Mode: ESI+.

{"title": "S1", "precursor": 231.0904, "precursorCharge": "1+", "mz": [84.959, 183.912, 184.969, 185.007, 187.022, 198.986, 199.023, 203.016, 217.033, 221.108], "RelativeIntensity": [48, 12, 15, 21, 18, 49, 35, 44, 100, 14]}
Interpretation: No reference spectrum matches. No formula scored well. Eluted at 551 s.

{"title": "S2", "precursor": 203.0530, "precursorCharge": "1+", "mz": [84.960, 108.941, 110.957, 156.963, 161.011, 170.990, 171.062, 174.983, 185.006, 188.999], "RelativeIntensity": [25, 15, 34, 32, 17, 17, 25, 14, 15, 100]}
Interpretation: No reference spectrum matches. No formula scored well. Eluted at 531 s.

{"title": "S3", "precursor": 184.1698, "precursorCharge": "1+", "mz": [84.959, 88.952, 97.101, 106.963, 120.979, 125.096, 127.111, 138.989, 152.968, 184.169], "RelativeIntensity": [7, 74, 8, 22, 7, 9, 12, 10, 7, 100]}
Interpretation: Ion formula probably C11H22NO+. This spectrum alone may not be enough to confirm it. Eluted at 540 s.

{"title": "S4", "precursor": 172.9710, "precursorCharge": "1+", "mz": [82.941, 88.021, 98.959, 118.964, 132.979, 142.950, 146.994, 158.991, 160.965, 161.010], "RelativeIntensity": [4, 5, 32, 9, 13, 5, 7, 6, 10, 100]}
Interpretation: Likely inorganic or metal-containing ion. Eluted at 550 s.

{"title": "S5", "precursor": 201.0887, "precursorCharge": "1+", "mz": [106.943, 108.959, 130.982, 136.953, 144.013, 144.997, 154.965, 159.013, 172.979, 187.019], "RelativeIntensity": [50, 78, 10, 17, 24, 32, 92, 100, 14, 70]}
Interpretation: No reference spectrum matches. No formula scored well. Eluted at 514 s.

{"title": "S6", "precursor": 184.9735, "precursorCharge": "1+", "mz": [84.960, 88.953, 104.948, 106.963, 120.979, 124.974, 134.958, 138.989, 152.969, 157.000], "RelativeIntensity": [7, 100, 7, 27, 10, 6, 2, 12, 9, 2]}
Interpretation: Likely inorganic or metal-containing ion. Eluted at 549 s.

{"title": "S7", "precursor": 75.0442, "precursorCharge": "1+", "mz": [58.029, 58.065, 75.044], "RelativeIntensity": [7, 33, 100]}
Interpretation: C3H7O2+; most likely C3H6O2 as [M+H]+. No structure assigned. Eluted at 532 s.

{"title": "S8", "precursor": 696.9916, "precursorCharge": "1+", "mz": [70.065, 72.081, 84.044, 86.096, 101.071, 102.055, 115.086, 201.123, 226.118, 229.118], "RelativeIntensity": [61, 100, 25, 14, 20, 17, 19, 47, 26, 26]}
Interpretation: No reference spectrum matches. No formula scored well. Eluted at 557 s.

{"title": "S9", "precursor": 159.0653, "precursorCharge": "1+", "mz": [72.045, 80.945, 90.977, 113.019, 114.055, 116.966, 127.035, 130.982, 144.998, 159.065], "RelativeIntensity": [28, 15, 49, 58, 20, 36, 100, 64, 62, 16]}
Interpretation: Ion formula probably C7H11O4+. This spectrum alone may not be enough to confirm it. Some main peaks are unassigned, so the spectrum may be mixed. Eluted at 547 s.

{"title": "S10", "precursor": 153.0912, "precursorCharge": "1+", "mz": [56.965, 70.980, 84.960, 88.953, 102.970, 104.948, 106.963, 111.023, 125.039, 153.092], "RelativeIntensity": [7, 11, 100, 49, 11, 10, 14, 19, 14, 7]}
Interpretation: The ion is C9H13O2+. May be an in-source fragment. Some main peaks are unassigned, so the spectrum may be mixed. Eluted at 541 s.

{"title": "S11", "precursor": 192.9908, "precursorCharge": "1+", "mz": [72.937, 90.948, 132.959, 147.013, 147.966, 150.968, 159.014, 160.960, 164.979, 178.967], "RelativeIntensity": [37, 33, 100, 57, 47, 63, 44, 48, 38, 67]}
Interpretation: Likely inorganic or metal-containing ion. Eluted at 546 s.

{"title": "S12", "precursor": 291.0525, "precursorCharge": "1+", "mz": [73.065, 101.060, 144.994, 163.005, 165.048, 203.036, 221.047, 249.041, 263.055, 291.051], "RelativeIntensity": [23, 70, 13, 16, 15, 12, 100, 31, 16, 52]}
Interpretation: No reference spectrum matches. No formula scored well. Losses from the precursor: C2H2O to 249.041, C6H10O4 to 144.994. Eluted at 537 s.

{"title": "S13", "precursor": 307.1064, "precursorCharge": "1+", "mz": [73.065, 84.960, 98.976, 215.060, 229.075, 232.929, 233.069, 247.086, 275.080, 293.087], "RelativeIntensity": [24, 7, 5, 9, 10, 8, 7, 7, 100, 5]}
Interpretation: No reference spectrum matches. No formula scored well. Losses from the precursor: CH4O to 275.080. Eluted at 545 s.

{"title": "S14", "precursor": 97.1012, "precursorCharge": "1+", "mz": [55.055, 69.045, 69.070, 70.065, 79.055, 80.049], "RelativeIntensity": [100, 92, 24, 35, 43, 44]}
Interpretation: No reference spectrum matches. No formula scored well. Losses from the precursor: C2H4 to 69.070, C3H6 to 55.055. Eluted at 543 s.

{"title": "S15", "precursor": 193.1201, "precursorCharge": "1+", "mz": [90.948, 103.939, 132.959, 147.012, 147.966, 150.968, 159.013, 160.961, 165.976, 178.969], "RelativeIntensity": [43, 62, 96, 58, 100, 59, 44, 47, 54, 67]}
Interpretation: Likely inorganic or metal-containing ion. Eluted at 543 s.

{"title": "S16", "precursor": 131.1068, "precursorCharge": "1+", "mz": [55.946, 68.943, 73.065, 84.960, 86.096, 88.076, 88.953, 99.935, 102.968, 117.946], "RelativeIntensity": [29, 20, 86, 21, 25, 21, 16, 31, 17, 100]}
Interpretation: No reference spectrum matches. No formula scored well. Eluted at 537 s.

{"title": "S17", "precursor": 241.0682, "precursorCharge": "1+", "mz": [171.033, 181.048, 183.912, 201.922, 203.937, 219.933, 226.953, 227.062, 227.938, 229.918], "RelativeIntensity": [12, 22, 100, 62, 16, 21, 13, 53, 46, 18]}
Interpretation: The ion is C9H14NaO6+. A better scan would help confirm this. Some main peaks are unassigned, so the spectrum may be mixed. Eluted at 543 s.

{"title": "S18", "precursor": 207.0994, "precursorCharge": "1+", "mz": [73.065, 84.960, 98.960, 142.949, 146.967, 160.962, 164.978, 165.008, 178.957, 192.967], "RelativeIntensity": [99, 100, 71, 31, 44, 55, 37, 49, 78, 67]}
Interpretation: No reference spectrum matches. No formula scored well. Eluted at 527 s.

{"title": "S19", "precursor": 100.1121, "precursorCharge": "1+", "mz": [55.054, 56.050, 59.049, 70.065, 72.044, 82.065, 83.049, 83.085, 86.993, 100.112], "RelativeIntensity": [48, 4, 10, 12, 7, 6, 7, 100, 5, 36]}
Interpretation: Tentatively Cyclohexylamine, NC1CCCCC1 (C6H13N, [M+H]+). Class: Organonitrogen compounds. Eluted at 555 s.
Candidates for C6H13N [M+H]+, with the chance of each: Cyclohexylamine, NC1CCCCC1 (0.62); not listed (0.38)
Peaks: 55.054 C4H7+; 56.050 C3H6N+; 70.065 C4H8N+; 83.085 C6H11+; 100.112 C6H14N+ precursor

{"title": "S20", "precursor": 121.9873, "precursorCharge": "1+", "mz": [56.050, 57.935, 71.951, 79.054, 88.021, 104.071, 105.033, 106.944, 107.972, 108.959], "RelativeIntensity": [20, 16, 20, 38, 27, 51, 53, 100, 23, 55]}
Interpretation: Likely inorganic or metal-containing ion. A better scan would help confirm this. Eluted at 546 s.

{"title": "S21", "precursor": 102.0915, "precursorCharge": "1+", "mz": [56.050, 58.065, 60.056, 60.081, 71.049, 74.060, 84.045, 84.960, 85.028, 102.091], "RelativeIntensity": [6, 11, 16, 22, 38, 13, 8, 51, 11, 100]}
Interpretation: The ion is C5H12NO+. Eluted at 528 s.
Peaks: 56.050 C3H6N+; 58.065 C3H8N+; 60.081 C3H10N+; 71.049 C4H7O+; 74.060 C3H8NO+; 102.091 C5H12NO+ precursor

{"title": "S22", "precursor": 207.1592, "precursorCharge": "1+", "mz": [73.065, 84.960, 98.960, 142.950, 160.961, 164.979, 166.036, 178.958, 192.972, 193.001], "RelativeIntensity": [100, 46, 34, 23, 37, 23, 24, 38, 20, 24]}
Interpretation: C10H23O4+; most likely C10H22O4 as [M+H]+. No structure assigned. Some main peaks are unassigned, so the spectrum may be mixed. Eluted at 520 s.

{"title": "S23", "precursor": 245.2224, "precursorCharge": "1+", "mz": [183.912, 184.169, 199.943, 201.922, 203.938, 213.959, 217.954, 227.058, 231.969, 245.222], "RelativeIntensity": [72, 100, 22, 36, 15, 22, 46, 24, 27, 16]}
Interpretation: C13H29N2O2+; most likely C13H28N2O2 as [M+H]+. No structure assigned. Some main peaks are unassigned, so the spectrum may be mixed. Eluted at 542 s.

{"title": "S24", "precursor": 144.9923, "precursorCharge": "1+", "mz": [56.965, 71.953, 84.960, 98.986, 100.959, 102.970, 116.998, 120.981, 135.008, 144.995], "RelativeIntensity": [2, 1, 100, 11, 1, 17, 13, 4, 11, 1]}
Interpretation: Likely inorganic or metal-containing ion. Eluted at 542 s.

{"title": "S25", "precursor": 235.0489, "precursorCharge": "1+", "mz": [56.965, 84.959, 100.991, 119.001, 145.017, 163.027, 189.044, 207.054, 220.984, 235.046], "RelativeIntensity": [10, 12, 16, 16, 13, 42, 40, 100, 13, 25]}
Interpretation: Likely metal adduct ion. Eluted at 560 s.

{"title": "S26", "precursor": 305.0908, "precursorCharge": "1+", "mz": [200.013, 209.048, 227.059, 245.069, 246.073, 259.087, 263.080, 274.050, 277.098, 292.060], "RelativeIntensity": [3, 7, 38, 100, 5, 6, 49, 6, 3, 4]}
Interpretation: Likely metal adduct ion. Eluted at 540 s.

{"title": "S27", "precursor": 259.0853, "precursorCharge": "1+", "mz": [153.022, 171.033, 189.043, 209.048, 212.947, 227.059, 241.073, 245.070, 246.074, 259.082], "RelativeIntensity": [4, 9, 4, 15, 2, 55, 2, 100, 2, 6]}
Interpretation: Likely metal adduct ion. Eluted at 539 s.

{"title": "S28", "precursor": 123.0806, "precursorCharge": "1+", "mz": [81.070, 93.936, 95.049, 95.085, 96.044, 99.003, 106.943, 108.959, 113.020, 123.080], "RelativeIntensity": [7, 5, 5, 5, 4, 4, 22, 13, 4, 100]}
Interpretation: C8H11O+; most likely C8H10O as [M+H]+. No structure assigned. Eluted at 517 s.

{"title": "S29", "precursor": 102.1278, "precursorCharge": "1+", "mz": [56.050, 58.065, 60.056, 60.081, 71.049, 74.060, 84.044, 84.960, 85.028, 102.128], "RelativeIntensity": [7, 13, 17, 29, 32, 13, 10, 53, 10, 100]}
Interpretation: The ion is C6H16N+. Eluted at 548 s.

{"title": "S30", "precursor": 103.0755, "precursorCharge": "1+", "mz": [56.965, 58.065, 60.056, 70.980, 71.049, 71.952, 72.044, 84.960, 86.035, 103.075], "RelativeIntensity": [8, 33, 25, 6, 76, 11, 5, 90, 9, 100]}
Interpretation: C5H11O2+; most likely C5H10O2 as [M+H]+. No structure assigned. Eluted at 559 s.

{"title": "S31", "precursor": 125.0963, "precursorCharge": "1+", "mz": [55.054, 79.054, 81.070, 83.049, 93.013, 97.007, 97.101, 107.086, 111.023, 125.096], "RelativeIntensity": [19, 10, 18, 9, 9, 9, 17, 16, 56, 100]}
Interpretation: The ion is C8H13O+. Eluted at 540 s.
Peaks: 55.054 C4H7+; 79.054 C6H7+; 81.070 C6H9+; 83.049 C5H7O+; 97.101 C7H13+; 107.086 C8H11+; 125.096 C8H13O+ precursor

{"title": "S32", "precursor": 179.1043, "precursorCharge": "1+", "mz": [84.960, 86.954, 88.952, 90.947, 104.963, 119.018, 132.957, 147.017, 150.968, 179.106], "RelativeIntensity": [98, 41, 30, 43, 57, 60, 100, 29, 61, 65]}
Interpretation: The ion is C9H16NaO2+. Another ion of the same compound would help confirm this. Some main peaks are unassigned, so the spectrum may be mixed. Eluted at 543 s.

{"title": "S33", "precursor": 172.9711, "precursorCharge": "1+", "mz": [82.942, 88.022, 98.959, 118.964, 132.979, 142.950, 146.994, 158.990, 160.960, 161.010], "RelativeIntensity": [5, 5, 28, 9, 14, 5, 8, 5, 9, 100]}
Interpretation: Likely inorganic or metal-containing ion. Eluted at 512 s.

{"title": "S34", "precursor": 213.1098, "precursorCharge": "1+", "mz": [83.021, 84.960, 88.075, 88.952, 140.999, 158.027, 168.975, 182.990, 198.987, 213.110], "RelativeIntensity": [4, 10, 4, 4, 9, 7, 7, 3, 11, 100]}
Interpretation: The ion is C9H18NaO4+. Another ion of the same compound would help confirm this. Eluted at 533 s.

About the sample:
Organism or sample type: Mus musculus
Mass spectrometer: Q Exactive HF
Material: pancreatic islets
Dataset: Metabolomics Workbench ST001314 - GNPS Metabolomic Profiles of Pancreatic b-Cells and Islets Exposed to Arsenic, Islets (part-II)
